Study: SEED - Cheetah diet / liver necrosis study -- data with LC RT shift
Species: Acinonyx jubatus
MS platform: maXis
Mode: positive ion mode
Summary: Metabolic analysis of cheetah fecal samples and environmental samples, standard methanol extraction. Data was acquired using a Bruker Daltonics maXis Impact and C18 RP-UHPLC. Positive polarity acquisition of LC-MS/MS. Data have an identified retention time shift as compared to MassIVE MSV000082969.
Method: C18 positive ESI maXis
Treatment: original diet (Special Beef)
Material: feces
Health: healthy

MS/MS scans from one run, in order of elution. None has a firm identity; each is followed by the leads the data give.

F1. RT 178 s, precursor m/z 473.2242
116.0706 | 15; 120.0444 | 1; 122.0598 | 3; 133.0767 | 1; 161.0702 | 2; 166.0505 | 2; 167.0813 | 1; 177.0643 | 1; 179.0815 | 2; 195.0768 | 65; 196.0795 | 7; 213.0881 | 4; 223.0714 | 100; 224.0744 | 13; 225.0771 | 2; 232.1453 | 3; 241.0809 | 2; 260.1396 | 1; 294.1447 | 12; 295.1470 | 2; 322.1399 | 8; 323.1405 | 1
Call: Tentative composition C20H33N4O9+. Another ion of the same compound would help confirm this. Confidence 0.68.
Annotated peaks: 116.0706 C5H10NO2+; 195.0768 C9H11N2O3+; 223.0714 C10H11N2O4+; 294.1447 C14H20N3O4+ (loss of C6H13NO5); 322.1399 C15H20N3O5+ (loss of C5H13NO4)

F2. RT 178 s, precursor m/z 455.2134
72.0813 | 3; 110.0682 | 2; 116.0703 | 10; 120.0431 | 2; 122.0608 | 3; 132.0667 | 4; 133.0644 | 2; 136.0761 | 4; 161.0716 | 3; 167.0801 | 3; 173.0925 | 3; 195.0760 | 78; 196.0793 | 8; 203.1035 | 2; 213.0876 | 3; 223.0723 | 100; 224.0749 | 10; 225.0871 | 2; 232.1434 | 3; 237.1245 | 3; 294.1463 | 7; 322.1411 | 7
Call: Tentative composition C20H31N4O8+. The call may need more than this one scan. Confidence 0.69.
Chance of each structure for C20H30N4O8 [M+H]+: CC(C)C(NC(=O)C1CCCN1C(=O)C(CCC(=O)O)NC(=O)C1CCC(=O)N1)C(=O)O (in silico), p=0.13; other, p=0.87
Annotated peaks: 116.0703 C5H10NO2+; 195.0760 C9H11N2O3+; 223.0723 C10H11N2O4+

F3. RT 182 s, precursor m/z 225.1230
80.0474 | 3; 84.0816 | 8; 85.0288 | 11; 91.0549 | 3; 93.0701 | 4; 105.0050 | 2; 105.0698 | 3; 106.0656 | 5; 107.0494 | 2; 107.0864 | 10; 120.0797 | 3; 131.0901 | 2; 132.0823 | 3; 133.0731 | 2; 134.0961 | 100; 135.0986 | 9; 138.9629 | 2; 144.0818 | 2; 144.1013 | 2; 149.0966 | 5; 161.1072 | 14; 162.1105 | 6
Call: Tentative composition C11H17N2O3+. Confidence 0.63.
Annotated peaks: 84.0816 C5H10N+ (loss of C6H7NO3); 85.0288 C4H5O2+ (loss of C7H12N2O); 106.0656 C7H8N+ (loss of C4H9NO3); 107.0864 C8H11+ (loss of C3H6N2O3); 134.0961 C9H12N+ (loss of C2H5NO3); 149.0966 C10H13O+ (loss of CH4N2O2); 161.1072 C10H13N2+ (loss of CH2O2 + H2O)

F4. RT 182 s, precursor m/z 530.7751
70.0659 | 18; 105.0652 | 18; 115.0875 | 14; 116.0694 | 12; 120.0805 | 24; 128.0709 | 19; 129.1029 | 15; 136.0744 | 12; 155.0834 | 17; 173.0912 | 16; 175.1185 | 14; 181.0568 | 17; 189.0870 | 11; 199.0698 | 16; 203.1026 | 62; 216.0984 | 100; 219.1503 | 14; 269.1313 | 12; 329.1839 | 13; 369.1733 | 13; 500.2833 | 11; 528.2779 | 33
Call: Low-mass fragments fit 129.1029 C6H13N2O+, 128.0709 C6H10NO2+, 120.0805 C8H10N+, 105.0652 C3H9N2O2+. Commonly read as 120.0805 (phenylalanine immonium), though other structures fit.

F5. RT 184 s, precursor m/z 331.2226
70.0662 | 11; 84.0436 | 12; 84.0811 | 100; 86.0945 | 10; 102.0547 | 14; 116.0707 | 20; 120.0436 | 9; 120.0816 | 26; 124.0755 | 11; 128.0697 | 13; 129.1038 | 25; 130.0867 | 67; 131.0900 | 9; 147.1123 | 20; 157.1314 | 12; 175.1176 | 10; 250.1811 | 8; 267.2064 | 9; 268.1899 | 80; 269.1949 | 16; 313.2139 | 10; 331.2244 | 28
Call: Ion C16H31N2O5+, likely [M+H]+ of C16H30N2O5; structure open. Confidence 0.72.
Chance of each structure for C16H30N2O5 [M+H]+: NCCCCC(NC(=O)CCCCCCCCC(=O)O)C(=O)O (in silico), p=0.08; NC(CCCCNC(=O)CCCCCCCCC(=O)O)C(=O)O (in silico), p=0.07; other, p=0.85
Annotated peaks: 84.0436 C4H6NO+; 84.0811 C5H10N+; 102.0547 C4H8NO2+; 116.0707 C5H10NO2+; 120.0436 C7H6NO+; 120.0816 C8H10N+; 124.0755 C7H10NO+; 128.0697 C6H10NO2+; 130.0867 C6H12NO2+; 147.1123 C6H15N2O2+ (loss of C10H16O3); 250.1811 C15H24NO2+ (loss of CH7NO3); 267.2064 C15H27N2O2+ (loss of CH2O2 + H2O); 268.1899 C15H26NO3+ (loss of CH5NO2); 331.2244 C16H31N2O5+ precursor

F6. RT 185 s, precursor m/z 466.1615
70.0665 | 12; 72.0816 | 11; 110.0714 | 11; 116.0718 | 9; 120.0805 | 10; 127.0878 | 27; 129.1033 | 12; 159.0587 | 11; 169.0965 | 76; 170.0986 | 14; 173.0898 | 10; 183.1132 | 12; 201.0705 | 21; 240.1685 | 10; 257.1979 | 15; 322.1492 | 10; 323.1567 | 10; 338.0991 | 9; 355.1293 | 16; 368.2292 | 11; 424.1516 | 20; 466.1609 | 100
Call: Losses from the precursor: C2H2O to 424.1516. Low-mass fragments fit 120.0805 C8H10N+, 110.0714 C5H8N3+.

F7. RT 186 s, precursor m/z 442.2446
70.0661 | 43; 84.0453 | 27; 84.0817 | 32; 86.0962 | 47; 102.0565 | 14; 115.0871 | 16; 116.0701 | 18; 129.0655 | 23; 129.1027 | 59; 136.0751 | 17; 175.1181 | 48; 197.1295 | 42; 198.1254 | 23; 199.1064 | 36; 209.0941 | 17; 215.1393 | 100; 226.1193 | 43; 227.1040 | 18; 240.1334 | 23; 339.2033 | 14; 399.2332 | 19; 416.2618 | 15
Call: Low-mass fragments fit 129.1027 C6H13N2O+, 129.0655 C5H9N2O2+, 116.0701 C5H10NO2+, 115.0871 C5H11N2O+, 86.0962 C5H12N+. Commonly read as 86.0962 (leucine or isoleucine immonium), though other structures fit.

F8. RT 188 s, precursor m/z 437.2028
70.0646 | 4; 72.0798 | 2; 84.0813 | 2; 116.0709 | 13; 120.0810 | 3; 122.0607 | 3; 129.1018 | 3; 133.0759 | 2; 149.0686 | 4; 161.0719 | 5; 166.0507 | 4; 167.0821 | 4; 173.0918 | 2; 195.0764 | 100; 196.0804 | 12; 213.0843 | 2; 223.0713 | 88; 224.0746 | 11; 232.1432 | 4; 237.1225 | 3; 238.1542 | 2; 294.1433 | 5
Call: Tentative composition C20H29N4O7+. Confidence 0.58.
Annotated peaks: 70.0646 C4H8N+; 116.0709 C5H10NO2+; 161.0719 C9H9N2O+; 166.0507 C8H8NO3+; 167.0821 C8H11N2O2+; 195.0764 C9H11N2O3+; 223.0713 C10H11N2O4+

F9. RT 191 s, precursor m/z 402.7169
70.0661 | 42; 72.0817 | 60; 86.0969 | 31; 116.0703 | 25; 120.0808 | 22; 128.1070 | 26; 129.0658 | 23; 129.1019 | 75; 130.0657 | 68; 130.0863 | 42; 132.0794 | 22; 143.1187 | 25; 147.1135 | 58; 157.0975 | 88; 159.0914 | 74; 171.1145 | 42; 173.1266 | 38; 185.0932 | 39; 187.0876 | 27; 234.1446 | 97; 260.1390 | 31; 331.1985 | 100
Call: Low-mass fragments fit 159.0914 C10H11N2+, 157.0975 C7H13N2O2+, 147.1135 C6H15N2O2+, 130.0863 C6H12NO2+, 130.0657 C9H8N+, 129.0658 C5H9N2O2+, 128.1070 C7H14NO+, 120.0808 C8H10N+, 116.0703 C5H10NO2+, 86.0969 C5H12N+. Commonly read as 159.0914 (tryptophan immonium), 130.0657 (indole methylene), 120.0808 (phenylalanine immonium), though other structures fit.

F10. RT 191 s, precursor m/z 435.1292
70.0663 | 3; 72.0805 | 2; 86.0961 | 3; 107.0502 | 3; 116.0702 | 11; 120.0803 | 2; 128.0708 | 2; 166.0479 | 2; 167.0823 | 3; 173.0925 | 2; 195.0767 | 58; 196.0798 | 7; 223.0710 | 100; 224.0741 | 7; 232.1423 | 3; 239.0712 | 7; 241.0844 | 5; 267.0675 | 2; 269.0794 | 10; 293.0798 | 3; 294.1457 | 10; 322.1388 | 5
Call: The ion is C21H23O10+. This scan alone may not settle the call. Some main peaks are unassigned, so the spectrum may be mixed.

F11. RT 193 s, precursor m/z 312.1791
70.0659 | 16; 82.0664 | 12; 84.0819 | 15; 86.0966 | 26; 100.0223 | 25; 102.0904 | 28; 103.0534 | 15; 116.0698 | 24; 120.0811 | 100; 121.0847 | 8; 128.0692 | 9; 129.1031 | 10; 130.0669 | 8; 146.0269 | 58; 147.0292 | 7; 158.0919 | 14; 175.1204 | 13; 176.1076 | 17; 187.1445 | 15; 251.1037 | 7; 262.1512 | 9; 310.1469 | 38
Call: Low-mass fragments fit 120.0811 C8H10N+, 86.0966 C5H12N+. Commonly read as 120.0811 (phenylalanine immonium), 86.0966 (leucine or isoleucine immonium), though other structures fit.

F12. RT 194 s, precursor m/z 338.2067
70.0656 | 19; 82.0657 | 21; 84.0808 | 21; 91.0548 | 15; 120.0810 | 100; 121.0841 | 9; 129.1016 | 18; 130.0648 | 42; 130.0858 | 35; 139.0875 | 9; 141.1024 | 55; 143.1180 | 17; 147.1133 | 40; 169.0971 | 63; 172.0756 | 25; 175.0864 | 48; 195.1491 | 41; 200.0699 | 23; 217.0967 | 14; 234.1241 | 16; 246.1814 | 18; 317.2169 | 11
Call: Tentative composition C17H28N3O4+. The call may need more than this one scan. Confidence 0.60.
Annotated peaks: 70.0656 C4H8N+; 82.0657 C5H8N+; 84.0808 C5H10N+; 91.0548 C7H7+; 120.0810 C8H10N+; 129.1016 C6H13N2O+; 130.0648 C9H8N+; 130.0858 C6H12NO2+; 139.0875 C7H11N2O+ (loss of C10H17NO3); 141.1024 C7H13N2O+ (loss of C10H15NO3); 143.1180 C7H15N2O+ (loss of C10H13NO3); 147.1133 C6H15N2O2+ (loss of C11H13NO2); 169.0971 C8H13N2O2+ (loss of C9H15NO2); 172.0756 C11H10NO+ (loss of C6H18N2O3); 175.0864 C10H11N2O+ (loss of C7H17NO3); 195.1491 C11H19N2O+ (loss of C6H9NO3); 234.1241 C12H16N3O2+ (loss of C5H12O2); 246.1814 C11H24N3O3+ (loss of C6H4O)

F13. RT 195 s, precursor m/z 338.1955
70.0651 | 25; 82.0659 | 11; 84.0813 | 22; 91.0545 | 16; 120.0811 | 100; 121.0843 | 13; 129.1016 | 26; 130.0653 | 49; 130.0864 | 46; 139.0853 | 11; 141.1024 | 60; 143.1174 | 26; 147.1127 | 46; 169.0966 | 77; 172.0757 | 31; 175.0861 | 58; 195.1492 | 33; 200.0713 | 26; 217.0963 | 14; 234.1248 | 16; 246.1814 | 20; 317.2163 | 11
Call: Tentative composition C18H28NO5+. The call may need more than this one scan. Some main peaks are unassigned, so the spectrum may be mixed.

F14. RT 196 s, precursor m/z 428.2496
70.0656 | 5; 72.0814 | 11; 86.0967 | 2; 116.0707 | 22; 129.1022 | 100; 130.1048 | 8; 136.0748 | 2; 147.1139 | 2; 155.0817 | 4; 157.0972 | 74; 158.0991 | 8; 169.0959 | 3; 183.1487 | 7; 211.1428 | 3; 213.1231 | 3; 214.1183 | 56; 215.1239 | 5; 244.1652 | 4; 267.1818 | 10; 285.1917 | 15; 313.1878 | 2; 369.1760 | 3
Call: Tentatively CC(C)C(NC(=O)CN)C(=O)NCC(=O)NC(C(=O)N1CCCC1C(=O)O)C(C)C or a related isomer (C19H33N5O6, [M+H]+). Likely class: Polypeptides. Confidence 0.61.
Chance of each structure for C19H33N5O6 [M+H]+: CC(C)C(NC(=O)CN)C(=O)NCC(=O)NC(C(=O)N1CCCC1C(=O)O)C(C)C, p=0.61; other, p=0.39
Annotated peaks: 70.0656 C4H8N+; 72.0814 C4H10N+; 116.0707 C5H10NO2+; 129.1022 C6H13N2O+; 155.0817 C7H11N2O2+; 157.0972 C7H13N2O2+; 183.1487 C10H19N2O+; 214.1183 C9H16N3O3+; 244.1652 C11H22N3O3+ (loss of C8H12N2O3); 267.1818 C13H23N4O2+ (loss of C6H11NO4); 285.1917 C13H25N4O3+ (loss of C6H9NO3)

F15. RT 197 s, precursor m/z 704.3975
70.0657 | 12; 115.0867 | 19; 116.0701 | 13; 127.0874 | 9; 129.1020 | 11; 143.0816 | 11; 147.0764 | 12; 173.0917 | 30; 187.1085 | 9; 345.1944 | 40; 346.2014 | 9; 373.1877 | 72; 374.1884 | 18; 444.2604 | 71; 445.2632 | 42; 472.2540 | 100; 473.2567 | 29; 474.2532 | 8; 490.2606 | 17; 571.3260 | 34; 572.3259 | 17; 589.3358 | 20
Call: Low-mass fragments fit 173.0917 C7H13N2O3+, 147.0764 C5H11N2O3+, 143.0816 C6H11N2O2+, 129.1020 C6H13N2O+, 116.0701 C5H10NO2+, 115.0867 C5H11N2O+, 70.0657 C4H8N+.

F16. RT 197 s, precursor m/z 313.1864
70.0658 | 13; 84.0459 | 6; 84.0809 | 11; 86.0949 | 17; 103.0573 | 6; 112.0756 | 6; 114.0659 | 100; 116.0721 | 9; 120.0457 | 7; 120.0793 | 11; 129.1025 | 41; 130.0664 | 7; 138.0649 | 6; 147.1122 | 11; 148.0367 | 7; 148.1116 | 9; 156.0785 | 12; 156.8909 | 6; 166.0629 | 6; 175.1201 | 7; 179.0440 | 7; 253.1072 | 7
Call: Low-mass fragments fit 148.1116 C10H14N+, 147.1122 C6H15N2O2+, 129.1025 C6H13N2O+, 114.0659 C4H8N3O+, 112.0756 C6H10NO+, 84.0809 C5H10N+.

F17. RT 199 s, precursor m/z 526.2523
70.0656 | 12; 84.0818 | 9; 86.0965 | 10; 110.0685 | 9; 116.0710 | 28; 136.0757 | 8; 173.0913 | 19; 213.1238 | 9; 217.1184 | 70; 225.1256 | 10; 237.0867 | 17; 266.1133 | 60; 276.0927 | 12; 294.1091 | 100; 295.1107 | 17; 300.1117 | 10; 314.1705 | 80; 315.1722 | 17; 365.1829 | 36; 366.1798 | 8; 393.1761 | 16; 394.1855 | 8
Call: Low-mass fragments fit 136.0757 C8H10NO+, 116.0710 C5H10NO2+, 86.0965 C5H12N+, 70.0656 C4H8N+.

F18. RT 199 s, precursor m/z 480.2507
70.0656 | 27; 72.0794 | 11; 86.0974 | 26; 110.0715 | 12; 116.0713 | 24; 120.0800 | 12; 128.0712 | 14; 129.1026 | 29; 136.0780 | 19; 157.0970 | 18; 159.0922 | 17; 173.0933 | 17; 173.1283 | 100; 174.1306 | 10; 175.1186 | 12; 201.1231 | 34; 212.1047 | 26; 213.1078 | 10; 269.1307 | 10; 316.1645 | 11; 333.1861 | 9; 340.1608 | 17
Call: Low-mass fragments fit 173.1283 C8H17N2O2+, 159.0922 C10H11N2+, 157.0970 C7H13N2O2+, 129.1026 C6H13N2O+, 128.0712 C6H10NO2+, 116.0713 C5H10NO2+, 110.0715 C5H8N3+, 70.0656 C4H8N+. Commonly read as 159.0922 (tryptophan immonium), 70.0656 (proline immonium), though other structures fit.

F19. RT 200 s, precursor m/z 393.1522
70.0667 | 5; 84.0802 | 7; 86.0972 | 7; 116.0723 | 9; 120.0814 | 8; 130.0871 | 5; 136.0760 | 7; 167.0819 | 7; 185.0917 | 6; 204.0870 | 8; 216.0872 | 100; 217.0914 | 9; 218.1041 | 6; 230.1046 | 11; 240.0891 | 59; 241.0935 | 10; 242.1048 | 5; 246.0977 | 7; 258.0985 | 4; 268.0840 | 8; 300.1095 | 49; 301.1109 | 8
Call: Tentatively COC(=O)NC(C(=O)OC)C(O)Cc1c(C)nc2n(C)c3nc[nH]c3c(=O)n12 (C16H20N6O6, [M+H]+). Confidence 0.63.
Chance of each structure for C16H20N6O6 [M+H]+: COC(=O)NC(C(=O)OC)C(O)Cc1c(C)nc2n(C)c3nc[nH]c3c(=O)n12, p=0.63; COC(=O)NC(CC(O)c1c(C)nc2n(C)c3nc[nH]c3c(=O)n12)C(=O)OC (in silico), p=0.03; other, p=0.34
Annotated peaks: 84.0802 C5H10N+; 86.0972 C5H12N+; 120.0814 C8H10N+; 130.0871 C6H12NO2+; 136.0760 C8H10NO+; 167.0819 C8H11N2O2+; 185.0917 C8H13N2O3+; 204.0870 C8H14NO5+ (loss of C8H7N5O); 218.1041 C10H12N5O+ (loss of C6H9NO5); 230.1046 C11H12N5O+ (loss of C5H9NO5); 240.0891 C14H12N2O2+•; 258.0985 C12H12N5O2+ (loss of C4H9NO4); 300.1095 C14H14N5O3+ (loss of C2H7NO3)

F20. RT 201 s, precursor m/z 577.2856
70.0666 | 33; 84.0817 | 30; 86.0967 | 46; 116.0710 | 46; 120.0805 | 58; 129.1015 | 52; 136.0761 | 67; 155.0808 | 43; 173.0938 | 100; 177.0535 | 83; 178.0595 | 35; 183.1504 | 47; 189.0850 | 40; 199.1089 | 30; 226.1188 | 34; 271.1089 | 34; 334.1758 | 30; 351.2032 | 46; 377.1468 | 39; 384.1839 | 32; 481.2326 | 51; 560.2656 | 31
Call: Low-mass fragments fit 136.0761 C8H10NO+, 120.0805 C8H10N+, 116.0710 C5H10NO2+, 86.0967 C5H12N+. Commonly read as 136.0761 (tyrosine immonium), 120.0805 (phenylalanine immonium), 86.0967 (leucine or isoleucine immonium), though other structures fit.

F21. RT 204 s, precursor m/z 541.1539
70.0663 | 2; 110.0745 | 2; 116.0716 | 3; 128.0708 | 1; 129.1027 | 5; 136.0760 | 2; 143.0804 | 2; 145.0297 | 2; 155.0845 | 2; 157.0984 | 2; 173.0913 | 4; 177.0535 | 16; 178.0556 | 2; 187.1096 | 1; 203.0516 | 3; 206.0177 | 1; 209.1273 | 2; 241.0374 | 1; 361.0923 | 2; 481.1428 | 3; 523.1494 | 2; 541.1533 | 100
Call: Losses from the precursor: C6H12O6 to 361.0923. Low-mass fragments fit 136.0760 C8H10NO+, 129.1027 C6H13N2O+, 128.0708 C6H10NO2+.

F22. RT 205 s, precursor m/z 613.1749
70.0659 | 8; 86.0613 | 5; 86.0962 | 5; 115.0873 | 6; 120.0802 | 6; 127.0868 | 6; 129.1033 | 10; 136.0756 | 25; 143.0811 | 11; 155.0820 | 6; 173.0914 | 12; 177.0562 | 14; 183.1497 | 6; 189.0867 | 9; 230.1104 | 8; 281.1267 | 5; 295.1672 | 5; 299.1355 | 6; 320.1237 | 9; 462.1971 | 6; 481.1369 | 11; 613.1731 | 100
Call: Low-mass fragments fit 155.0820 C7H11N2O2+, 143.0811 C6H11N2O2+, 136.0756 C8H10NO+, 127.0868 C6H11N2O+, 120.0802 C8H10N+, 86.0962 C5H12N+. Commonly read as 136.0756 (tyrosine immonium), 120.0802 (phenylalanine immonium), 86.0962 (leucine or isoleucine immonium), though other structures fit.
